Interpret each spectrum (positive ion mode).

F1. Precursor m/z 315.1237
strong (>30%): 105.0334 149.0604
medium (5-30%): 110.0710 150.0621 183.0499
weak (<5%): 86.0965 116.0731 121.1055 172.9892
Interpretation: [M+H]+ of C18H18O5, probably Diethylene glycol dibenzoate, O=C(OCCOCCOC(=O)c1ccccc1)c1ccccc1. This scan alone may not settle the call. Elutes at 1.2 min.
Chance of each structure for C18H18O5 [M+H]+: Diethylene glycol dibenzoate, O=C(OCCOCCOC(=O)c1ccccc1)c1ccccc1 87%; not listed 13%
Annotated peaks: 149.0604: C9H9O2+; 105.0334: C7H5O+ benzoyl

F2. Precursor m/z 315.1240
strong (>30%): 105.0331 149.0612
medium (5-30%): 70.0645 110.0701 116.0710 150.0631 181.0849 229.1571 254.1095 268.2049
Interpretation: The ion is C18H19O5+. This scan alone may not settle the call. Elutes at 1.3 min.

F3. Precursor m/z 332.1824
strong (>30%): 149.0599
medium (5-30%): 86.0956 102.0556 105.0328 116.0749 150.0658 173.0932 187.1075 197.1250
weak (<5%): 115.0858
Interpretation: Likely formula C14H25N3O6 ([M+H]+, ion C14H26N3O6+). This scan alone may not settle the call. Elutes at 1.3 min.
Annotated peaks: 187.1075: C8H15N2O3+; 149.0599: C9H9O2+; 115.0858: C5H11N2O+; 105.0328: C7H5O+; 102.0556: C4H8NO2+; 86.0956: C5H12N+

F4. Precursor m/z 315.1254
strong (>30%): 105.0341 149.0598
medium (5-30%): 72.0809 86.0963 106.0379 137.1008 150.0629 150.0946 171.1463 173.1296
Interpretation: Small ions: 86.0963 C5H12N+, 72.0809 C4H10N+. No confident formula. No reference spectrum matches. Elutes at 2.3 min.

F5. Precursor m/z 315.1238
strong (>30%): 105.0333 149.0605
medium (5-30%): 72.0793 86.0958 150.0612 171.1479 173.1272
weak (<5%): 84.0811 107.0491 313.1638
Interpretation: [M+H]+ of C18H18O5, probably Diethylene glycol dibenzoate, O=C(OCCOCCOC(=O)c1ccccc1)c1ccccc1. This scan alone may not settle the call. Elutes at 2.3 min.
Chance of each structure for C18H18O5 [M+H]+: Diethylene glycol dibenzoate, O=C(OCCOCCOC(=O)c1ccccc1)c1ccccc1 74%; not listed 26%
Annotated peaks: 149.0605: C9H9O2+; 107.0491: C7H7O+; 105.0333: C7H5O+ benzoyl

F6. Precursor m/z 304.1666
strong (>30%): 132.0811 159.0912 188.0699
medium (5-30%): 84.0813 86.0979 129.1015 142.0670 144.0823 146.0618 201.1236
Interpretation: [M+H]+ of C16H21N3O3; probably tryptophylvaline, CC(C)C(NC(=O)C(N)Cc1c[nH]c2ccccc12)C(=O)O or a near isomer. Class: Carboxylic acids and derivatives. Elutes at 2.7 min.
Chance of each structure for C16H21N3O3 [M+H]+: tryptophylvaline, CC(C)C(NC(=O)C(N)Cc1c[nH]c2ccccc12)C(=O)O 70%; not listed 30%
Annotated peaks: 201.1236: C9H17N2O3+; 188.0699: C11H10NO2+; 159.0912: C10H11N2+; 132.0811: C9H10N+; 129.1015: C6H13N2O+; 84.0813: C5H10N+

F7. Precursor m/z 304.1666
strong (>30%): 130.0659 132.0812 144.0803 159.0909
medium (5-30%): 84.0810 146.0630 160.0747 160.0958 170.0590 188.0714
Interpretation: Tentatively tryptophylvaline, CC(C)C(NC(=O)C(N)Cc1c[nH]c2ccccc12)C(=O)O or a related isomer (C16H21N3O3, [M+H]+). Class: Carboxylic acids and derivatives. Elutes at 2.7 min.
Chance of each structure for C16H21N3O3 [M+H]+: tryptophylvaline, CC(C)C(NC(=O)C(N)Cc1c[nH]c2ccccc12)C(=O)O 69%; not listed 31%
Annotated peaks: 188.0714: C11H10NO2+; 170.0590: C11H8NO+; 160.0747: C10H10NO+; 159.0909: C10H11N2+; 144.0803: C10H10N+; 132.0812: C9H10N+; 130.0659: C9H8N+; 84.0810: C5H10N+

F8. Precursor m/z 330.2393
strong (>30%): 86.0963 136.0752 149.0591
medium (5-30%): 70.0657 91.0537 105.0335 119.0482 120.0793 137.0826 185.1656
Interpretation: Ion formula probably C16H32N3O4+. Elutes at 2.7 min.
Annotated peaks: 185.1656: C10H21N2O+; 149.0591: C9H9O2+; 137.0826: C8H11NO+•; 136.0752: C8H10NO+; 119.0482: C8H7O+; 105.0335: C7H5O+; 91.0537: C7H7+; 86.0963: C5H12N+; 70.0657: C4H8N+

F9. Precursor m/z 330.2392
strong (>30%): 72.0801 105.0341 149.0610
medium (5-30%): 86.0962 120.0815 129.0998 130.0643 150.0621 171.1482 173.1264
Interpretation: Likely formula C16H31N3O4 ([M+H]+, ion C16H32N3O4+). This scan alone may not settle the call. Elutes at 3.0 min.
Chance of each structure for C16H31N3O4 [M+H]+: Leu-Val-Val, CC(C)CC(N)C(=O)NC(C(=O)NC(C(=O)O)C(C)C)C(C)C 6%; Ile-Val-Val, CCC(C)C(N)C(=O)NC(C(=O)NC(C(=O)O)C(C)C)C(C)C 4%; Val-Leu-Val, CC(C)CC(NC(=O)C(N)C(C)C)C(=O)NC(C(=O)O)C(C)C 4%; not listed 86%
Annotated peaks: 171.1482: C9H19N2O+; 130.0643: C9H8N+; 120.0815: C8H10N+; 105.0341: C7H5O+; 86.0962: C5H12N+; 72.0801: C4H10N+

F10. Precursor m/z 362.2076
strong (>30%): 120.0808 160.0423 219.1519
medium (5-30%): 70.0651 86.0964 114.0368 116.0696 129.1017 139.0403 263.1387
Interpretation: Ion formula probably C19H28N3O4+. Elutes at 3.0 min.
Chance of each structure for C19H27N3O4 [M+H]+: Phe-Val-Pro, CC(C)C(NC(=O)C(N)Cc1ccccc1)C(=O)N1CCCC1C(=O)O 7%; Val-Phe-Pro, CC(C)C(N)C(=O)NC(Cc1ccccc1)C(=O)N1CCCC1C(=O)O 7%; not listed 86%
Annotated peaks: 263.1387: C14H19N2O3+ loss of C5H9NO; 129.1017: C6H13N2O+; 120.0808: C8H10N+; 116.0696: C5H10NO2+; 86.0964: C5H12N+; 70.0651: C4H8N+

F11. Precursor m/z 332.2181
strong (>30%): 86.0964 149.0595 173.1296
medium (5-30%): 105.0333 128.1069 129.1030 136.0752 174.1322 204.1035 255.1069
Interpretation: Likely formula C15H29N3O5 ([M+H]+, ion C15H30N3O5+). Elutes at 3.0 min.
Chance of each structure for C15H29N3O5 [M+H]+: Ser-Leu-Leu, CC(C)CC(NC(=O)C(CC(C)C)NC(=O)C(N)CO)C(=O)O 15%; Ser-Ile-Leu, CCC(C)C(NC(=O)C(N)CO)C(=O)NC(CC(C)C)C(=O)O 5%; Ser-Leu-Ile, CCC(C)C(NC(=O)C(CC(C)C)NC(=O)C(N)CO)C(=O)O 4%; Ser-Ile-Ile, CCC(C)C(NC(=O)C(NC(=O)C(N)CO)C(C)CC)C(=O)O 4%; not listed 72%
Annotated peaks: 149.0595: C9H9O2+; 136.0752: C8H10NO+; 129.1030: C6H13N2O+; 128.1069: C7H14NO+; 105.0333: C7H5O+; 86.0964: C5H12N+

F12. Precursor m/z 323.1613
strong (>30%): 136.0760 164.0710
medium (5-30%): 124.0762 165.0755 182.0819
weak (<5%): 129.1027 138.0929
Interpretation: Ion formula probably C16H23N2O5+. Elutes at 3.2 min.
Annotated peaks: 182.0819: C9H12NO3+; 164.0710: C9H10NO2+; 136.0760: C8H10NO+; 129.1027: C6H13N2O+; 124.0762: C7H10NO+

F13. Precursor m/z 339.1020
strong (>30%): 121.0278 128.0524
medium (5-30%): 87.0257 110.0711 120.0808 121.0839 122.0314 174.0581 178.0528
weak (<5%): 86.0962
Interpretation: Likely formula C15H18N2O5S ([M+H]+, ion C15H19N2O5S+). Class: Carboxylic acids and derivatives. This scan alone may not settle the call. Elutes at 3.4 min.
Chance of each structure for C15H18N2O5S [M+H]+: CC1(C)SC(CNC(=O)C(=O)c2ccc(O)cc2)NC1C(=O)O (in silico) 10%; CC1(C)SC(C(C=O)NC(=O)c2ccccc2O)NC1C(=O)O (in silico) 4%; not listed 86%
Annotated peaks: 178.0528: C6H12NO3S+; 174.0581: C7H12NO2S+; 128.0524: C6H10NS+; 121.0278: C7H5O2+; 120.0808: C8H10N+; 87.0257: C4H7S+; 86.0962: C5H12N+

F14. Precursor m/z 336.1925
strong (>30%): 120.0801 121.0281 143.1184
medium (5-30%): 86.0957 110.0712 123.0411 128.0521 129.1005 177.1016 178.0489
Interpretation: Ion formula probably C17H26N3O4+. Elutes at 3.4 min.
Chance of each structure for C17H25N3O4 [M+H]+: Gly-Leu-Phe, CC(C)CC(NC(=O)CN)C(=O)NC(Cc1ccccc1)C(=O)O 29%; Leu-Gly-Phe, CC(C)CC(N)C(=O)NCC(=O)NC(Cc1ccccc1)C(=O)O 8%; Gly-Phe-Leu, CC(C)CC(NC(=O)C(Cc1ccccc1)NC(=O)CN)C(=O)O 3%; not listed 60%
Annotated peaks: 178.0489: C9H8NO3+; 177.1016: C10H13N2O+; 143.1184: C7H15N2O+; 121.0281: C7H5O2+; 120.0801: C8H10N+; 110.0712: C5H8N3+; 86.0957: C5H12N+

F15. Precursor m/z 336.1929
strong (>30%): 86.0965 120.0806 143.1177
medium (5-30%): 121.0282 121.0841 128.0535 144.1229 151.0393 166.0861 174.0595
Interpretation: Tentatively Gly-Leu-Phe, CC(C)CC(NC(=O)CN)C(=O)NC(Cc1ccccc1)C(=O)O or a related isomer (C17H25N3O4, [M+H]+). This scan alone may not settle the call. Elutes at 3.4 min.
Chance of each structure for C17H25N3O4 [M+H]+: Gly-Leu-Phe, CC(C)CC(NC(=O)CN)C(=O)NC(Cc1ccccc1)C(=O)O 26%; Gly-Ile-Phe, CCC(C)C(NC(=O)CN)C(=O)NC(Cc1ccccc1)C(=O)O 3%; not listed 71%
Annotated peaks: 166.0861: C9H12NO2+; 151.0393: C8H7O3+; 143.1177: C7H15N2O+; 121.0282: C7H5O2+; 120.0806: C8H10N+; 86.0965: C5H12N+

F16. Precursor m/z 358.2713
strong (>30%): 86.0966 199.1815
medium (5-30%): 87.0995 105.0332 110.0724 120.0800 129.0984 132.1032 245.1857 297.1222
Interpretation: Tentatively Leu-Leu-Ile, CCC(C)C(NC(=O)C(CC(C)C)NC(=O)C(N)CC(C)C)C(=O)O or a related isomer (C18H35N3O4, [M+H]+). Elutes at 3.4 min.
Chance of each structure for C18H35N3O4 [M+H]+: Leu-leu-leu, CC(C)CC(N)C(=O)NC(CC(C)C)C(=O)NC(CC(C)C)C(=O)O 13%; Leu-Leu-Ile, CCC(C)C(NC(=O)C(CC(C)C)NC(=O)C(N)CC(C)C)C(=O)O 4%; Ile-Ile-Ile, CCC(C)C(N)C(=O)NC(C(=O)NC(C(=O)O)C(C)CC)C(C)CC 3%; not listed 80%
Annotated peaks: 245.1857: C12H25N2O3+; 199.1815: C11H23N2O+; 120.0800: C8H10N+; 105.0332: C7H5O+; 86.0966: C5H12N+

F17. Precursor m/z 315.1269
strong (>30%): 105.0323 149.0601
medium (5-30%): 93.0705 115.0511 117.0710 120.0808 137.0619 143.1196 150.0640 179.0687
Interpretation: Small ions: 120.0808 C8H10N+, 93.0705 C7H9+. No confident formula. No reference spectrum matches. Elutes at 3.6 min.

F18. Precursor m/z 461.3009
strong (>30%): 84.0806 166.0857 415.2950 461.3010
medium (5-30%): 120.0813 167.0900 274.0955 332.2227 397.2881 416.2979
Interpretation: Ion formula probably C26H41N2O5+. Elutes at 3.6 min.
Annotated peaks: 461.3010: precursor; 415.2950: C25H39N2O3+ loss of CH2O2; 332.2227: C20H30NO3+; 274.0955: C14H14N2O4+•; 166.0857: C9H12NO2+; 120.0813: C8H10N+; 84.0806: C5H10N+

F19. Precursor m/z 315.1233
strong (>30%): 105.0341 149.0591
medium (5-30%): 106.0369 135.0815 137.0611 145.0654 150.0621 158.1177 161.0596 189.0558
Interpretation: [M+H]+ of C18H18O5, probably Diethylene glycol dibenzoate, O=C(OCCOCCOC(=O)c1ccccc1)c1ccccc1. This scan alone may not settle the call. Elutes at 3.7 min.
Chance of each structure for C18H18O5 [M+H]+: Diethylene glycol dibenzoate, O=C(OCCOCCOC(=O)c1ccccc1)c1ccccc1 83%; not listed 17%
Annotated peaks: 161.0596: C10H9O2+; 149.0591: C9H9O2+; 145.0654: C10H9O+; 105.0341: C7H5O+ benzoyl

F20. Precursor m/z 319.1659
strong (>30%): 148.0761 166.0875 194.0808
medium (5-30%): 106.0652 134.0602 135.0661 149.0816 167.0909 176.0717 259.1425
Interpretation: Likely formula C17H22N2O4 ([M+H]+, ion C17H23N2O4+). Elutes at 3.9 min.
Annotated peaks: 259.1425: C15H19N2O2+ loss of C2H4O2; 194.0808: C10H12NO3+; 148.0761: C9H10NO+; 134.0602: C8H8NO+; 106.0652: C7H8N+

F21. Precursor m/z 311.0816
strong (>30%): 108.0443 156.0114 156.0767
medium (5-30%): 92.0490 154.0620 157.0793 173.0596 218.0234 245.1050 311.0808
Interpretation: [M+H]+ of C12H14N4O4S, probably Sulfadimethoxine, COc1cc(NS(=O)(=O)c2ccc(N)cc2)nc(OC)n1. Class: Benzene and substituted derivatives. Elutes at 3.9 min.
Chance of each structure for C12H14N4O4S [M+H]+: Sulfadimethoxine, COc1cc(NS(=O)(=O)c2ccc(N)cc2)nc(OC)n1 79%; sulphamoprine, COc1cc(OC)nc(NS(=O)(=O)c2ccc(N)cc2)n1 9%; Sulfadoxine, COc1ncnc(NS(=O)(=O)c2ccc(N)cc2)c1OC 5%; not listed 7%
Annotated peaks: 311.0808: precursor; 218.0234: C6H8N3O4S+ loss of C6H7N; 156.0767: C6H10N3O2+; 156.0114: C6H6NO2S+; 154.0620: C6H8N3O2+; 108.0443: C6H6NO+; 92.0490: C6H6N+

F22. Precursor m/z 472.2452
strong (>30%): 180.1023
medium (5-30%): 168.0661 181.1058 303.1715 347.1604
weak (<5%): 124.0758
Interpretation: Small ions: 168.0661 C8H10NO3+. Tentative formulas, best first: C25H34N3O6+ 0.33. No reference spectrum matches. Elutes at 4.1 min.

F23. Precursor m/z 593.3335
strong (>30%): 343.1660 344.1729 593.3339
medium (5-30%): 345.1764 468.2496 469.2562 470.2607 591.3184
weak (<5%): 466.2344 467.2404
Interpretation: Likely formula C33H44N4O6 ([M+H]+, ion C33H45N4O6+). Class: Tetrapyrroles and derivatives. Elutes at 4.2 min.
Chance of each structure for C33H44N4O6 [M+H]+: CCC1=C(C)C(=O)NC1CC1=NC(=Cc2[nH]c(CC3NC(=O)C(CC)C3C)c(C)c2CCC(=O)O)C(CCC(=O)O)=C1C (in silico) 12%; CCC=C(C)C(Cc1[nH]c(C=C2N=C(CC3NC(=O)C(C)=C3CC)C(C)=C2CCC(=O)O)c(CCC(=O)O)c1C)NC=O 4%; not listed 84%
Annotated peaks: 593.3339: precursor; 469.2562: C28H37O6+; 468.2496: C26H34N3O5+; 467.2404: C28H35O6+; 466.2344: C26H32N3O5+; 344.1729: C19H24N2O4+•; 343.1660: C19H23N2O4+

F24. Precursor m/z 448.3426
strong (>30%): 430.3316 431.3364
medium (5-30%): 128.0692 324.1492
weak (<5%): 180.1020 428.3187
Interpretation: The ion is C27H46NO4+. This scan alone may not settle the call. Elutes at 4.2 min.
Annotated peaks: 430.3316: C27H44NO3+ loss of H2O; 180.1020: C10H14NO2+

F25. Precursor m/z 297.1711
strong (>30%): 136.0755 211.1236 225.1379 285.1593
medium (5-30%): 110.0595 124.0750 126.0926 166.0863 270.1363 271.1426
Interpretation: No confident formula. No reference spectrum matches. Elutes at 4.2 min.

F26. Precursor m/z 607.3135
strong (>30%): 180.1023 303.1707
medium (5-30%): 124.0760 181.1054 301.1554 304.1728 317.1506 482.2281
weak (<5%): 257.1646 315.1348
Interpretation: Likely formula C33H42N4O7 ([M+H]+, ion C33H43N4O7+). Class: Tetrapyrroles and derivatives. Elutes at 4.4 min.
Annotated peaks: 482.2281: C26H32N3O6+; 317.1506: C17H21N2O4+; 315.1348: C17H19N2O4+; 303.1707: C17H23N2O3+; 301.1554: C17H21N2O3+; 257.1646: C16H21N2O+; 180.1023: C10H14NO2+; 124.0760: C7H10NO+

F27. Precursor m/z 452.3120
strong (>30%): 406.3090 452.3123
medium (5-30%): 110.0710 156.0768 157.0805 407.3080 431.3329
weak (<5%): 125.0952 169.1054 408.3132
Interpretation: Ion formula probably C24H42N3O5+. Elutes at 4.4 min.

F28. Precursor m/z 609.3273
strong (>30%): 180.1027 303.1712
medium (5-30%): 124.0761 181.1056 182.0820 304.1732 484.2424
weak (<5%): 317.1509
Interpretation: Likely formula C33H44N4O7 ([M+H]+, ion C33H45N4O7+). Class: Tetrapyrroles and derivatives. Elutes at 4.5 min.
Chance of each structure for C33H44N4O7 [M+H]+: CCC1=C(C)C(Cc2[nH]c(Cc3[nH]c(CC4NC(=O)C(C)=C4CCO)c(C)c3CCC(=O)O)c(CCC(=O)O)c2C)NC1=O 30%; CC=C1C(=O)NC(Cc2[nH]c(Cc3[nH]c(=CC4NC(=O)C(C)C4CC)c(=CO)c3CCC(=O)O)c(CCC(=O)O)c2C)C1C 4%; CCC1C(=O)NC(Cc2[nH]c(Cc3[nH]c(C=C4NC(=O)C(C)C4CC)c(C)c3CCC(=O)O)c(CCC(=O)O)c2C)C1=CO 4%; not listed 62%
Annotated peaks: 484.2424: C26H34N3O6+; 317.1509: C17H21N2O4+; 303.1712: C17H23N2O3+; 182.0820: C9H12NO3+; 180.1027: C10H14NO2+; 124.0761: C7H10NO+

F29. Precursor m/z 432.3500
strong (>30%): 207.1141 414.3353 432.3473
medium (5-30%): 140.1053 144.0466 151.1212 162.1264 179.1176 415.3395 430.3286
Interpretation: The ion is C27H46NO3+. This scan alone may not settle the call. Elutes at 4.6 min.

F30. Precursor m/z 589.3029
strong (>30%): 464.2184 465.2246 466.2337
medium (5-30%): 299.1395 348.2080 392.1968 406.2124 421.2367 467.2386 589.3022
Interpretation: Likely formula C33H40N4O6 ([M+H]+, ion C33H41N4O6+). Class: Tetrapyrroles and derivatives. Elutes at 4.7 min.
Chance of each structure for C33H40N4O6 [M+H]+: CC=C1C(=CC2=NC(=Cc3[nH]c(CC4NC(=O)C(CC)=C4C)c(C)c3CCC(=O)O)C(CCC(=O)O)=C2C)NC(=O)C1C (in silico) 13%; not listed 87%
Annotated peaks: 589.3022: precursor; 466.2337: C26H32N3O5+; 465.2246: C28H33O6+; 464.2184: C26H30N3O5+; 406.2124: C24H28N3O3+; 392.1968: C23H26N3O3+; 348.2080: C22H26N3O+; 299.1395: C17H19N2O3+

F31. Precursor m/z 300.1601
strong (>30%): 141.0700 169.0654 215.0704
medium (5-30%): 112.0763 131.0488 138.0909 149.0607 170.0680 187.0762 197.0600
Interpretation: [M+H]+ of C18H21NO3; best candidate, uncertain: O=C(C=CC=CC=Cc1ccc(O)c(O)c1)N1CCCCC1. Elutes at 4.8 min.
Chance of each structure for C18H21NO3 [M+H]+: O=C(C=CC=CC=Cc1ccc(O)c(O)c1)N1CCCCC1 69%; not listed 31%
Annotated peaks: 215.0704: C13H11O3+ loss of C5H11N; 197.0600: C13H9O2+; 187.0762: C12H11O2+; 169.0654: C12H9O+; 141.0700: C11H9+; 138.0909: C8H12NO+; 131.0488: C9H7O+; 112.0763: C6H10NO+

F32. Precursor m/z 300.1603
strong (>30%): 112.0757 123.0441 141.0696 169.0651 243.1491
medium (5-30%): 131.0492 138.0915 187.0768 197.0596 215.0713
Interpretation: [M+H]+ of C18H21NO3; best candidate, uncertain: O=C(C=CC=CC=Cc1ccc(O)c(O)c1)N1CCCCC1. Elutes at 4.9 min.
Chance of each structure for C18H21NO3 [M+H]+: O=C(C=CC=CC=Cc1ccc(O)c(O)c1)N1CCCCC1 66%; not listed 34%
Annotated peaks: 215.0713: C13H11O3+ loss of C5H11N; 197.0596: C13H9O2+; 169.0651: C12H9O+; 141.0696: C11H9+; 138.0915: C8H12NO+; 131.0492: C9H7O+; 123.0441: C7H7O2+; 112.0757: C6H10NO+

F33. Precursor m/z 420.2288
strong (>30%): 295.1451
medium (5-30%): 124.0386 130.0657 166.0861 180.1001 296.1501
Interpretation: Ion formula probably C25H30N3O3+. Elutes at 5.1 min.
Annotated peaks: 295.1451: C18H19N2O2+; 166.0861: C9H12NO2+; 130.0657: C9H8N+; 124.0386: C6H6NO2+

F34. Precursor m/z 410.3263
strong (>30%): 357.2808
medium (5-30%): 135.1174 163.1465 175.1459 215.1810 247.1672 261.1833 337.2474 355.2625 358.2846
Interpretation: Likely formula C24H40O4 ([M+NH4]+, ion C24H44NO4+). Class: Steroids and steroid derivatives. This scan alone may not settle the call. Elutes at 6.1 min.
Chance of each structure for C24H40O4 [M+NH4]+: Deoxycholic acid, CC(CCC(=O)O)C1CCC2C3CCC4CC(O)CCC4(C)C3CC(O)C12C 25%; Avideoxycholic acid, CC(CCC(=O)O)C1C(O)CC2C3CCC4CC(O)CCC4(C)C3CCC21C 6%; Hyodeoxycholic acid, CC(CCC(=O)O)C1CCC2C3CC(O)C4CC(O)CCC4(C)C3CCC12C 5%; CC(CCC(=O)O)C1CCC2C3CCC4CC(O)CCC4(C)C3C(O)CC12C 5%; not listed 59%
Annotated peaks: 357.2808: C24H37O2+ loss of 2 H2O + NH3; 135.1174: C10H15+

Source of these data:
Sample origin: Homo sapiens
Mass spectrometer: maXis
Preparation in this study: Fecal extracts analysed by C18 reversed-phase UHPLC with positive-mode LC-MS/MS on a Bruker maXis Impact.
Run details: time: post supplementation; material: feces; method: C18 RP-UHPLC, positive mode, Bruker maXis Impact; treatment: ketone supplementation with ketogenic diet
Data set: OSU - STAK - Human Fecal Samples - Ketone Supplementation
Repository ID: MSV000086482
